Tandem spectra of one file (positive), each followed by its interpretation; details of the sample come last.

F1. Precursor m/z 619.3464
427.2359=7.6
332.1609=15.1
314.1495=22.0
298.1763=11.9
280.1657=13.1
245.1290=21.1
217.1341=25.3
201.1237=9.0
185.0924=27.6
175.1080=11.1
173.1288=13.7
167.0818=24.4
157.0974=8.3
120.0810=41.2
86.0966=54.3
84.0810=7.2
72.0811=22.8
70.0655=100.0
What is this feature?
C30H47N6O8+; most likely C30H46N6O8 as [M+H]+. No structure assigned. Confidence 0.75. RT 3.2 min.
Possible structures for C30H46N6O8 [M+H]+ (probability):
  CC(C)CC(NC(=O)C(CO)NC(=O)C1CCCN1C(=O)C(N)Cc1ccccc1)C(=O)NC(C(=O)NCC(=O)O)C(C)C (in silico) (0.10)
  CCC(C)C(NC(=O)C(CO)NC(=O)C1CCCN1C(=O)C(N)Cc1ccccc1)C(=O)NC(C(=O)NCC(=O)O)C(C)C (in silico) (0.03)
  none of these (0.87)
Peak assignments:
  m/z 70.0655 C4H8N+
  m/z 72.0811 C4H10N+
  m/z 84.0810 C5H10N+
  m/z 86.0966 C5H12N+
  m/z 120.0810 C8H10N+
  m/z 157.0974 C7H13N2O2+
  m/z 167.0818 C8H11N2O2+
  m/z 173.1288 C8H17N2O2+
  m/z 175.1080 C7H15N2O3+
  m/z 185.0924 C8H13N2O3+
  m/z 201.1237 C9H17N2O3+
  m/z 217.1341 C13H17N2O+
  m/z 245.1290 C14H17N2O2+
  m/z 280.1657 C14H22N3O3+
  m/z 298.1763 C14H24N3O4+
  m/z 314.1495 C17H20N3O3+
  m/z 332.1609 C17H22N3O4+

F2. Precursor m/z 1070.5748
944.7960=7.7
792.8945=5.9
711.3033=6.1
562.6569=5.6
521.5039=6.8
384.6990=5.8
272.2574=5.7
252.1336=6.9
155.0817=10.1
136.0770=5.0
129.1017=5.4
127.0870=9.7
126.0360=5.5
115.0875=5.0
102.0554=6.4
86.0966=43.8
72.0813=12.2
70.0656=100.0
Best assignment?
By mass alone: 155.0817 C7H11N2O2+, 127.0870 C6H11N2O+, 102.0554 C4H8NO2+, 86.0966 C5H12N+, 72.0813 C4H10N+, 70.0656 C4H8N+. Possible markers: 86.0966 (leucine or isoleucine immonium), 70.0656 (proline immonium). No confident formula. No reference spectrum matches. RT 3.2 min.

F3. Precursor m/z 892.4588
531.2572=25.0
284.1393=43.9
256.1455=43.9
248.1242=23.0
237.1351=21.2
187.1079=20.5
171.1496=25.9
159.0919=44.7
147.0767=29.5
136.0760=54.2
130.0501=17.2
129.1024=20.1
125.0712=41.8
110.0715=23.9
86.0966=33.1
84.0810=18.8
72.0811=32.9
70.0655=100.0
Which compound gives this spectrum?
Tentatively CC(C)C(N)C(=O)NC(C(=O)NC(Cc1ccc(O)cc1)C(=O)N1CCCC1C(=O)NC(Cc1c[nH]c2ccccc12)C(=O)NC(C(=O)NC(CCC(N)=O)C(=O)O)C(C)O)C(C)C or a related isomer (C44H61N9O11, [M+H]+). Confidence 0.58. RT 3.2 min.
Possible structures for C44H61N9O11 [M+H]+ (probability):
  CC(C)C(N)C(=O)NC(C(=O)NC(Cc1ccc(O)cc1)C(=O)N1CCCC1C(=O)NC(Cc1c[nH]c2ccccc12)C(=O)NC(C(=O)NC(CCC(N)=O)C(=O)O)C(C)O)C(C)C (0.58)
  none of these (0.42)
Peak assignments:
  m/z 70.0655 C4H8N+
  m/z 72.0811 C4H10N+
  m/z 84.0810 C5H10N+
  m/z 86.0966 C5H12N+
  m/z 110.0715 C5H8N3+
  m/z 125.0712 C6H9N2O+
  m/z 130.0501 C5H8NO3+
  m/z 136.0760 C8H10NO+
  m/z 147.0767 C5H11N2O3+
  m/z 159.0919 C10H11N2+
  m/z 171.1496 C9H19N2O+
  m/z 187.1079 C8H15N2O3+
  m/z 237.1351 C11H17N4O2+
  m/z 248.1242 C9H18N3O5+
  m/z 256.1455 C15H18N3O+
  m/z 284.1393 C16H18N3O2+

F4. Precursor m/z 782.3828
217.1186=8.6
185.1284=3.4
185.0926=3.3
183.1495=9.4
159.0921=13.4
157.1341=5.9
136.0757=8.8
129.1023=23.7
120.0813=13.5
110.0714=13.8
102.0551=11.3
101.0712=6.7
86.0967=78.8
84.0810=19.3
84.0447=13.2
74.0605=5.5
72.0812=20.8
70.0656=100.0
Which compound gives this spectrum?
Best ion formula, uncertain: C35H53N9NaO10+. Another ion of the same compound would help confirm this. Confidence 0.65. RT 3.2 min.
Peak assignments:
  m/z 70.0656 C4H8N+
  m/z 72.0812 C4H10N+
  m/z 74.0605 C3H8NO+
  m/z 84.0447 C4H6NO+
  m/z 84.0810 C5H10N+
  m/z 86.0967 C5H12N+
  m/z 101.0712 C4H9N2O+
  m/z 102.0551 C4H8NO2+
  m/z 110.0714 C5H8N3+
  m/z 120.0813 C8H10N+
  m/z 136.0757 C8H10NO+
  m/z 157.1341 C8H17N2O+
  m/z 159.0921 C10H11N2+
  m/z 183.1495 C10H19N2O+
  m/z 217.1186 C9H17N2O4+

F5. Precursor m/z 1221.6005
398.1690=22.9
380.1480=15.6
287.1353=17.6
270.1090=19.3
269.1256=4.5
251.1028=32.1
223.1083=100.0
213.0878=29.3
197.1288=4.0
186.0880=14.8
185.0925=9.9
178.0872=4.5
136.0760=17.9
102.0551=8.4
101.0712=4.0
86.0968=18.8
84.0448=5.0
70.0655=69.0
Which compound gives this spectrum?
By mass alone: 136.0760 C8H10NO+, 102.0551 C4H8NO2+, 86.0968 C5H12N+, 84.0448 C4H6NO+, 70.0655 C4H8N+. Possible markers: 136.0760 (tyrosine immonium), 86.0968 (leucine or isoleucine immonium), 70.0655 (proline immonium). No confident formula. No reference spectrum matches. RT 3.2 min.

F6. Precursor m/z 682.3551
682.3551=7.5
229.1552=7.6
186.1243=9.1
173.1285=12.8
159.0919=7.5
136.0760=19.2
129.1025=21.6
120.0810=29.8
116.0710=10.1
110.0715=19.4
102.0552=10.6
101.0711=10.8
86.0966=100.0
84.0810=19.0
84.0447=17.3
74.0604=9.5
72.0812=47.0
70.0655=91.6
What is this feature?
C32H49N7NaO8+; most likely C32H49N7O8 as [M+Na]+. No structure assigned. Another ion of the same compound would help confirm this. Confidence 0.84. RT 3.2 min.
Peak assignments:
  m/z 70.0655 C4H8N+
  m/z 72.0812 C4H10N+
  m/z 74.0604 C3H8NO+
  m/z 84.0447 C4H6NO+
  m/z 84.0810 C5H10N+
  m/z 86.0966 C5H12N+
  m/z 101.0711 C4H9N2O+
  m/z 102.0552 C4H8NO2+
  m/z 110.0715 C5H8N3+
  m/z 116.0710 C5H10NO2+
  m/z 120.0810 C8H10N+
  m/z 136.0760 C8H10NO+
  m/z 159.0919 C10H11N2+
  m/z 173.1285 C8H17N2O2+
  m/z 186.1243 C8H16N3O2+
  m/z 229.1552 C11H21N2O3+
  m/z 682.3551 C32H49N7NaO8+ precursor

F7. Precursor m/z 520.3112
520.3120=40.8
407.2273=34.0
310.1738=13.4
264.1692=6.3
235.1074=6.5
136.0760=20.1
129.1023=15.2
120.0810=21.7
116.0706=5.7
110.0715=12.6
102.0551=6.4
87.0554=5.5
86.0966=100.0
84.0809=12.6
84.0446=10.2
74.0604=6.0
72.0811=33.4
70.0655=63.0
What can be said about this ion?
By mass alone: 136.0760 C8H10NO+, 120.0810 C8H10N+, 116.0706 C5H10NO2+, 110.0715 C5H8N3+, 102.0551 C4H8NO2+, 87.0554 C3H7N2O+, 86.0966 C5H12N+, 84.0809 C5H10N+, 84.0446 C4H6NO+, 74.0604 C3H8NO+, 72.0811 C4H10N+, 70.0655 C4H8N+. Possible markers: 136.0760 (tyrosine immonium), 120.0810 (phenylalanine immonium), 86.0966 (leucine or isoleucine immonium). No confident formula. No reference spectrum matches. RT 3.2 min.

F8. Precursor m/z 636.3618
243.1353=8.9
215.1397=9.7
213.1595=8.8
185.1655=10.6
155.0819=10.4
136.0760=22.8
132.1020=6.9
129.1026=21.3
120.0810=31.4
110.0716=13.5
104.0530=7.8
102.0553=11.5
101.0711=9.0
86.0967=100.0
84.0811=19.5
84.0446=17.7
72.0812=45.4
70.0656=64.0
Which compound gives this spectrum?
C31H50N5O9+; most likely C31H49N5O9 as [M+H]+. No structure assigned. This scan alone may not settle the call. Confidence 0.73. RT 3.3 min.
Peak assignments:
  m/z 70.0656 C4H8N+
  m/z 72.0812 C4H10N+
  m/z 84.0446 C4H6NO+
  m/z 84.0811 C5H10N+
  m/z 86.0967 C5H12N+
  m/z 101.0711 C4H9N2O+
  m/z 102.0553 C4H8NO2+
  m/z 110.0716 C5H8N3+
  m/z 120.0810 C8H10N+
  m/z 132.1020 C6H14NO2+
  m/z 136.0760 C8H10NO+
  m/z 155.0819 C7H11N2O2+
  m/z 185.1655 C10H21N2O+
  m/z 213.1595 C11H21N2O2+
  m/z 215.1397 C10H19N2O3+
  m/z 243.1353 C11H19N2O4+

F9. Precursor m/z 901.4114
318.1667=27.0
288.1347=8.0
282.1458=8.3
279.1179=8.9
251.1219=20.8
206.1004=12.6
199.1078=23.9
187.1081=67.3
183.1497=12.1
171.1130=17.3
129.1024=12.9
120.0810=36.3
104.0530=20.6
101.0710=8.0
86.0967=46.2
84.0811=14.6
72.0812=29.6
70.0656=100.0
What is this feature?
Best ion formula, uncertain: C42H61N8O12S+. Confidence 0.69. RT 3.3 min.
Possible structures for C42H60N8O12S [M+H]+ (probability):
  CSCCC(N)C(=O)NC(Cc1ccccc1)C(=O)NC(C)C(=O)NC(CO)C(=O)NC(Cc1ccccc1)C(=O)N1CCCC1C(=O)NC(C(=O)NC(C(=O)O)C(C)O)C(C)O (in silico) (0.12)
  none of these (0.88)
Peak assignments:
  m/z 70.0656 C4H8N+
  m/z 72.0812 C4H10N+
  m/z 84.0811 C5H10N+
  m/z 86.0967 C5H12N+
  m/z 101.0710 C4H9N2O+
  m/z 104.0530 C4H10NS+
  m/z 120.0810 C8H10N+
  m/z 171.1130 C8H15N2O2+
  m/z 183.1497 C10H19N2O+
  m/z 187.1081 C8H15N2O3+
  m/z 279.1179 C22H15+

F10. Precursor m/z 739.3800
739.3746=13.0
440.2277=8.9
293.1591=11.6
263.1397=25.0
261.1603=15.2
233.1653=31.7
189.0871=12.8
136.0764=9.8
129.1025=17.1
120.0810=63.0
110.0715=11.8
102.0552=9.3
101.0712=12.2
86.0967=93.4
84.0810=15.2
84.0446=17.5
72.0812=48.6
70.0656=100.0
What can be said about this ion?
By mass alone: 136.0764 C8H10NO+, 120.0810 C8H10N+, 110.0715 C5H8N3+, 102.0552 C4H8NO2+, 101.0712 C4H9N2O+, 86.0967 C5H12N+, 84.0810 C5H10N+, 84.0446 C4H6NO+, 72.0812 C4H10N+, 70.0656 C4H8N+. Possible markers: 120.0810 (phenylalanine immonium), 86.0967 (leucine or isoleucine immonium), 84.0810 (lysine or pipecolate immonium). Ranked ion formulas (unconfirmed): C40H55N2O11+ (93% of fragment height). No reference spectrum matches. RT 3.3 min.

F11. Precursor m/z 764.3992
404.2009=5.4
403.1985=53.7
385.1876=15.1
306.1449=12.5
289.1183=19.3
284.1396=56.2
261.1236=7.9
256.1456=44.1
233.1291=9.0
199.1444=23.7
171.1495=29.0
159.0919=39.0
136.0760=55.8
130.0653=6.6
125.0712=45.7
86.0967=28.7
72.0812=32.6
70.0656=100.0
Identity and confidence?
[M+H]+ of C39H53N7O9; probably CC(C)C(N)C(=O)NC(C(=O)NC(Cc1ccc(O)cc1)C(=O)N1CCCC1C(=O)NC(Cc1c[nH]c2ccccc12)C(=O)NC(C(=O)O)C(C)O)C(C)C or a near isomer. Likely class: Polypeptides. Confidence 0.78. RT 3.3 min.
Possible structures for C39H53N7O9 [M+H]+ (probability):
  CC(C)C(N)C(=O)NC(C(=O)NC(Cc1ccc(O)cc1)C(=O)N1CCCC1C(=O)NC(Cc1c[nH]c2ccccc12)C(=O)NC(C(=O)O)C(C)O)C(C)C (0.78)
  none of these (0.22)
Peak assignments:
  m/z 70.0656 C4H8N+
  m/z 72.0812 C4H10N+
  m/z 86.0967 C5H12N+
  m/z 125.0712 C6H9N2O+
  m/z 130.0653 C9H8N+
  m/z 136.0760 C8H10NO+
  m/z 159.0919 C10H11N2+
  m/z 171.1495 C9H19N2O+
  m/z 199.1444 C10H19N2O2+
  m/z 233.1291 C13H17N2O2+
  m/z 256.1456 C15H18N3O+
  m/z 261.1236 C14H17N2O3+
  m/z 284.1396 C16H18N3O2+
  m/z 289.1183 C15H17N2O4+
  m/z 306.1449 C15H20N3O4+

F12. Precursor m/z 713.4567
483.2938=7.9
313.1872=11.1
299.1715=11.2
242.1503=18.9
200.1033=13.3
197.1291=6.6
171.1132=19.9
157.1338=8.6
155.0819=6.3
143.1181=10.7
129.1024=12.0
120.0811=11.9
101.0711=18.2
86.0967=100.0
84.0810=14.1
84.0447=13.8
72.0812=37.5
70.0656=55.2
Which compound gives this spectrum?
Best ion formula, uncertain: C33H61N8O9+. Confidence 0.53. RT 3.3 min.
Peak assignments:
  m/z 70.0656 C4H8N+
  m/z 72.0812 C4H10N+
  m/z 84.0447 C4H6NO+
  m/z 84.0810 C5H10N+
  m/z 86.0967 C5H12N+
  m/z 101.0711 C4H9N2O+
  m/z 120.0811 C8H10N+
  m/z 143.1181 C7H15N2O+
  m/z 155.0819 C7H11N2O2+
  m/z 157.1338 C8H17N2O+
  m/z 171.1132 C8H15N2O2+
  m/z 197.1291 C10H17N2O2+
  m/z 200.1033 C8H14N3O3+
  m/z 242.1503 C11H20N3O3+
  m/z 483.2938 C22H39N6O6+

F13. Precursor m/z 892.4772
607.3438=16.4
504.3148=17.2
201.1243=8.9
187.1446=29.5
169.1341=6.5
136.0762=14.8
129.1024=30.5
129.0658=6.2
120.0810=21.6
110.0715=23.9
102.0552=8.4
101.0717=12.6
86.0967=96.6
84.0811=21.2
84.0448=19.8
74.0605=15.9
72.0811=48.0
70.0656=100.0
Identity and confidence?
By mass alone: 169.1341 C9H17N2O+, 136.0762 C8H10NO+, 129.0658 C5H9N2O2+, 120.0810 C8H10N+, 110.0715 C5H8N3+, 102.0552 C4H8NO2+, 101.0717 C4H9N2O+, 86.0967 C5H12N+, 84.0811 C5H10N+, 84.0448 C4H6NO+, 74.0605 C3H8NO+, 72.0811 C4H10N+, 70.0656 C4H8N+. Possible markers: 120.0810 (phenylalanine immonium), 110.0715 (histidine immonium), 86.0967 (leucine or isoleucine immonium). No confident formula. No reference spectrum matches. RT 3.3 min.

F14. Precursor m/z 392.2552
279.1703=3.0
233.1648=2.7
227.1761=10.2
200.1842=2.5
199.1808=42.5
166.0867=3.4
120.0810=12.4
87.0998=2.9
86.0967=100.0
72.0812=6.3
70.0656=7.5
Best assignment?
Tentatively Leu-Leu-Phe, CC(C)CC(N)C(=O)NC(CC(C)C)C(=O)NC(Cc1ccccc1)C(=O)O or a related isomer (C21H33N3O4, [M+H]+). Likely class: Polypeptides. Confidence 0.52. RT 3.3 min.
Possible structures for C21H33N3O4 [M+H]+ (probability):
  Leu-Leu-Phe, CC(C)CC(N)C(=O)NC(CC(C)C)C(=O)NC(Cc1ccccc1)C(=O)O (0.21)
  Ile-Leu-Phe, CCC(C)C(N)C(=O)NC(CC(C)C)C(=O)NC(Cc1ccccc1)C(=O)O (0.05)
  Leu-Ile-Phe, CCC(C)C(NC(=O)C(N)CC(C)C)C(=O)NC(Cc1ccccc1)C(=O)O (0.05)
  Ile-Ile-Phe, CCC(C)C(N)C(=O)NC(C(=O)NC(Cc1ccccc1)C(=O)O)C(C)CC (0.04)
  none of these (0.65)
Peak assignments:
  m/z 70.0656 C4H8N+
  m/z 72.0812 C4H10N+
  m/z 86.0967 C5H12N+
  m/z 120.0810 C8H10N+
  m/z 199.1808 C11H23N2O+
  m/z 227.1761 C12H23N2O2+

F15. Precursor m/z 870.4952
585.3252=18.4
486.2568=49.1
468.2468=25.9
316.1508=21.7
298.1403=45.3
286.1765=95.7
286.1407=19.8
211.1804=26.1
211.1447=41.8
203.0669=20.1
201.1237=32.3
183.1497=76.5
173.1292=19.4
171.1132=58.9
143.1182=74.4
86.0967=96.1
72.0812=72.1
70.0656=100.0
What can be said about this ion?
Best ion formula, uncertain: C39H68N9O13+. Another ion of the same compound would help confirm this. Confidence 0.51. RT 3.3 min.
Peak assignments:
  m/z 70.0656 C4H8N+
  m/z 72.0812 C4H10N+
  m/z 86.0967 C5H12N+
  m/z 143.1182 C7H15N2O+
  m/z 171.1132 C8H15N2O2+
  m/z 173.1292 C8H17N2O2+
  m/z 183.1497 C10H19N2O+
  m/z 201.1237 C9H17N2O3+
  m/z 211.1447 C11H19N2O2+
  m/z 211.1804 C12H23N2O+
  m/z 286.1765 C13H24N3O4+
  m/z 298.1403 C13H20N3O5+

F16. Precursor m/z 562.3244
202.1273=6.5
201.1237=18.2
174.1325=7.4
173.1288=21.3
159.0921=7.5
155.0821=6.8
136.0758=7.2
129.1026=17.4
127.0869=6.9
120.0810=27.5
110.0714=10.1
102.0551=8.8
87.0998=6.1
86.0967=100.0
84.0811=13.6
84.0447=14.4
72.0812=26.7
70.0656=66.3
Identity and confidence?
C28H44N5O7+; most likely C28H43N5O7 as [M+H]+. No structure assigned. Likely class: Polypeptides. This scan alone may not settle the call. Confidence 0.90. RT 3.3 min.
Possible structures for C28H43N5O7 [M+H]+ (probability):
  CCC(C)C(NC(=O)C(CO)NC(=O)C1CCCN1C(=O)C(N)Cc1ccccc1)C(=O)NC(C(=O)O)C(C)C (in silico) (0.15)
  none of these (0.85)
Peak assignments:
  m/z 70.0656 C4H8N+
  m/z 72.0812 C4H10N+
  m/z 84.0447 C4H6NO+
  m/z 84.0811 C5H10N+
  m/z 86.0967 C5H12N+
  m/z 102.0551 C4H8NO2+
  m/z 110.0714 C5H8N3+
  m/z 120.0810 C8H10N+
  m/z 127.0869 C6H11N2O+
  m/z 136.0758 C8H10NO+
  m/z 155.0821 C7H11N2O2+
  m/z 159.0921 C10H11N2+
  m/z 173.1288 C8H17N2O2+
  m/z 201.1237 C9H17N2O3+

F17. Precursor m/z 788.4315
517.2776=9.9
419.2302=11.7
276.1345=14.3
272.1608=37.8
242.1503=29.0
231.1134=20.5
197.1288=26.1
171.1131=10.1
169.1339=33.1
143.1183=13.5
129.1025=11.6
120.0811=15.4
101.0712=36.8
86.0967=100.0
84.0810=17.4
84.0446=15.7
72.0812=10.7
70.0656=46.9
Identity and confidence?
C37H58N9O10+; most likely C37H57N9O10 as [M+H]+. No structure assigned. Likely class: Polypeptides. Confidence 0.80. RT 3.3 min.
Peak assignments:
  m/z 70.0656 C4H8N+
  m/z 72.0812 C4H10N+
  m/z 84.0446 C4H6NO+
  m/z 84.0810 C5H10N+
  m/z 86.0967 C5H12N+
  m/z 101.0712 C4H9N2O+
  m/z 120.0811 C8H10N+
  m/z 143.1183 C7H15N2O+
  m/z 169.1339 C9H17N2O+
  m/z 171.1131 C8H15N2O2+
  m/z 197.1288 C10H17N2O2+
  m/z 231.1134 C13H15N2O2+
  m/z 242.1503 C11H20N3O3+
  m/z 272.1608 C12H22N3O4+
  m/z 276.1345 C14H18N3O3+

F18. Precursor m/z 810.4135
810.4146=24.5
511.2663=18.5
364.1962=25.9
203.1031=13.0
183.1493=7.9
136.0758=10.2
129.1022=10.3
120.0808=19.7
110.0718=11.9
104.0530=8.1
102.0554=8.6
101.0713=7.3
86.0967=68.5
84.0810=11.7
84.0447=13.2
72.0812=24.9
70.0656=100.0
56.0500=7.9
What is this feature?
C37H57N9NaO10+; most likely C37H57N9O10 as [M+Na]+. No structure assigned. Another ion of the same compound would help confirm this. Confidence 0.75. RT 3.3 min.
Peak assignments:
  m/z 56.0500 C3H6N+
  m/z 70.0656 C4H8N+
  m/z 72.0812 C4H10N+
  m/z 84.0447 C4H6NO+
  m/z 84.0810 C5H10N+
  m/z 86.0967 C5H12N+
  m/z 101.0713 C4H9N2O+
  m/z 102.0554 C4H8NO2+
  m/z 110.0718 C5H8N3+
  m/z 120.0808 C8H10N+
  m/z 136.0758 C8H10NO+
  m/z 183.1493 C10H19N2O+
  m/z 203.1031 C8H15N2O4+
  m/z 810.4146 C37H57N9NaO10+ precursor

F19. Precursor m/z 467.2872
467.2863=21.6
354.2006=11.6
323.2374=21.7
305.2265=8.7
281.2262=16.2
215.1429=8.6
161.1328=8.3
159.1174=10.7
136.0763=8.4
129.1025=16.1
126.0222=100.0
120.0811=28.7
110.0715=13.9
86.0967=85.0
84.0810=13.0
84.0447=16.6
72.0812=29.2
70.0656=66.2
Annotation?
Best ion formula, uncertain: C23H39N4O6+. Another ion of the same compound would help confirm this. Confidence 0.63. RT 3.4 min.
Peak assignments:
  m/z 70.0656 C4H8N+
  m/z 72.0812 C4H10N+
  m/z 84.0447 C4H6NO+
  m/z 84.0810 C5H10N+
  m/z 86.0967 C5H12N+
  m/z 110.0715 C5H8N3+
  m/z 120.0811 C8H10N+
  m/z 136.0763 C8H10NO+
  m/z 159.1174 C12H15+
  m/z 161.1328 C12H17+
  m/z 215.1429 C15H19O+
  m/z 281.2262 C21H29+
  m/z 323.2374 C21H29N3+•
  m/z 467.2863 C23H39N4O6+ precursor

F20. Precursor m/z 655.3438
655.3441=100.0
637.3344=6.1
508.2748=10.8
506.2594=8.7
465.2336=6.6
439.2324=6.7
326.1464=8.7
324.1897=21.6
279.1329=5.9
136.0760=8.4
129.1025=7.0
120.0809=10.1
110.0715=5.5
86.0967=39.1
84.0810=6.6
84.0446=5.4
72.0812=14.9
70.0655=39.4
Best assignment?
C31H48N6NaO8+; most likely C31H48N6O8 as [M+Na]+. No structure assigned. Another ion of the same compound would help confirm this. Confidence 0.85. RT 3.4 min.
Peak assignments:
  m/z 70.0655 C4H8N+
  m/z 72.0812 C4H10N+
  m/z 84.0446 C4H6NO+
  m/z 84.0810 C5H10N+
  m/z 86.0967 C5H12N+
  m/z 110.0715 C5H8N3+
  m/z 120.0809 C8H10N+
  m/z 136.0760 C8H10NO+
  m/z 326.1464 C13H20N5O5+
  m/z 506.2594 C22H37N5NaO7+
  m/z 508.2748 C22H39N5NaO7+
  m/z 637.3344 C31H46N6NaO7+
  m/z 655.3441 C31H48N6NaO8+ precursor

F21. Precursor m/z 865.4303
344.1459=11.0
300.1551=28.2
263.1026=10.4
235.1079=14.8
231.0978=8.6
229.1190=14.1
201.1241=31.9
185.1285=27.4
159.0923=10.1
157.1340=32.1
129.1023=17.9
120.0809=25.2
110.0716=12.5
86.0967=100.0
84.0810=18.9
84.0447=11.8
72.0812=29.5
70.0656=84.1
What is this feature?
Best ion formula, uncertain: C39H61N8O14+. Confidence 0.55. RT 3.4 min.
Peak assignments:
  m/z 70.0656 C4H8N+
  m/z 72.0812 C4H10N+
  m/z 84.0447 C4H6NO+
  m/z 84.0810 C5H10N+
  m/z 86.0967 C5H12N+
  m/z 110.0716 C5H8N3+
  m/z 120.0809 C8H10N+
  m/z 157.1340 C8H17N2O+
  m/z 159.0923 C10H11N2+
  m/z 185.1285 C9H17N2O2+
  m/z 201.1241 C9H17N2O3+
  m/z 231.0978 C9H15N2O5+
  m/z 235.1079 C12H15N2O3+
  m/z 263.1026 C13H15N2O4+
  m/z 300.1551 C13H22N3O5+

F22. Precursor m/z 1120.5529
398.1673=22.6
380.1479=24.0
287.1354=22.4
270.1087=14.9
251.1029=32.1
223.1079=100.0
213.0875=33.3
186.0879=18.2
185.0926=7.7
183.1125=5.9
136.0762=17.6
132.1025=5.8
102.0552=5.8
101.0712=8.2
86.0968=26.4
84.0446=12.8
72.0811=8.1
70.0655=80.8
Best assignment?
By mass alone: 136.0762 C8H10NO+, 132.1025 C6H14NO2+, 102.0552 C4H8NO2+, 101.0712 C4H9N2O+, 86.0968 C5H12N+, 84.0446 C4H6NO+, 72.0811 C4H10N+, 70.0655 C4H8N+. Possible markers: 136.0762 (tyrosine immonium), 86.0968 (leucine or isoleucine immonium), 70.0655 (proline immonium). No confident formula. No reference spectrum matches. RT 3.4 min.

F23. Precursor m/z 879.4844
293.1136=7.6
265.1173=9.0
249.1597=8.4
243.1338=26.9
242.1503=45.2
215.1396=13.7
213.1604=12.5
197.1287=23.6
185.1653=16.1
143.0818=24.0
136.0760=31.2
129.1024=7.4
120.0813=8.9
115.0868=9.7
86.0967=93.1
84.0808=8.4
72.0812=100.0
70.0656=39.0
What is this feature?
Best ion formula, uncertain: C41H67N8O13+. Confidence 0.59. RT 3.4 min.
Peak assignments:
  m/z 70.0656 C4H8N+
  m/z 72.0812 C4H10N+
  m/z 84.0808 C5H10N+
  m/z 86.0967 C5H12N+
  m/z 115.0868 C5H11N2O+
  m/z 120.0813 C8H10N+
  m/z 136.0760 C8H10NO+
  m/z 143.0818 C6H11N2O2+
  m/z 185.1653 C10H21N2O+
  m/z 197.1287 C10H17N2O2+
  m/z 213.1604 C11H21N2O2+
  m/z 215.1396 C10H19N2O3+
  m/z 242.1503 C11H20N3O3+
  m/z 243.1338 C11H19N2O4+
  m/z 249.1597 C14H21N2O2+
  m/z 293.1136 C14H17N2O5+

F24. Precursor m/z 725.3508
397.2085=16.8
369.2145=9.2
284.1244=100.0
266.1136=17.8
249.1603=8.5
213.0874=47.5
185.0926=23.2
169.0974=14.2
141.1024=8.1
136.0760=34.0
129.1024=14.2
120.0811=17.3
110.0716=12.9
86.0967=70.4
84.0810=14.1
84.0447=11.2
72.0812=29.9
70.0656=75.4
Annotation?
C36H49N6O10+; most likely C36H48N6O10 as [M+H]+. No structure assigned. Confidence 0.89. RT 3.4 min.
Possible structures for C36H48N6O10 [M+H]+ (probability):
  CCC(C)C(NC(=O)C(C)NC(=O)C1CCCN1C(=O)C(N)CC(=O)O)C(=O)NC(Cc1ccc(O)cc1)C(=O)NC(Cc1ccccc1)C(=O)O (in silico) (0.13)
  none of these (0.87)
Peak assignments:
  m/z 70.0656 C4H8N+
  m/z 72.0812 C4H10N+
  m/z 84.0447 C4H6NO+
  m/z 84.0810 C5H10N+
  m/z 86.0967 C5H12N+
  m/z 110.0716 C5H8N3+
  m/z 120.0811 C8H10N+
  m/z 136.0760 C8H10NO+
  m/z 141.1024 C7H13N2O+
  m/z 169.0974 C8H13N2O2+
  m/z 185.0926 C8H13N2O3+
  m/z 213.0874 C9H13N2O4+
  m/z 249.1603 C14H21N2O2+
  m/z 266.1136 C12H16N3O4+
  m/z 284.1244 C12H18N3O5+
  m/z 369.2145 C17H29N4O5+

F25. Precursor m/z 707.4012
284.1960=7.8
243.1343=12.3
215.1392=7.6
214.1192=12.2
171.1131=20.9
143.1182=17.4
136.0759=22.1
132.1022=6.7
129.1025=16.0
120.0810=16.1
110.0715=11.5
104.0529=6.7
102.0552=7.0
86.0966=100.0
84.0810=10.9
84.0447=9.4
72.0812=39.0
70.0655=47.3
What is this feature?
By mass alone: 171.1131 C8H15N2O2+, 143.1182 C7H15N2O+, 136.0759 C8H10NO+, 132.1022 C6H14NO2+, 120.0810 C8H10N+, 110.0715 C5H8N3+, 102.0552 C4H8NO2+, 86.0966 C5H12N+, 84.0810 C5H10N+, 84.0447 C4H6NO+, 72.0812 C4H10N+, 70.0655 C4H8N+. Possible markers: 136.0759 (tyrosine immonium), 120.0810 (phenylalanine immonium), 86.0966 (leucine or isoleucine immonium). No confident formula. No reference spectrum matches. RT 3.4 min.

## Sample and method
Organism: Mus musculus
Mass spectrometer: Q Exactive
Extract: methanol-water (1:1)
Material: duodenum
Method: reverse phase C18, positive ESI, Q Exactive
Data set: ABX 3D Mouse Plates 1-16
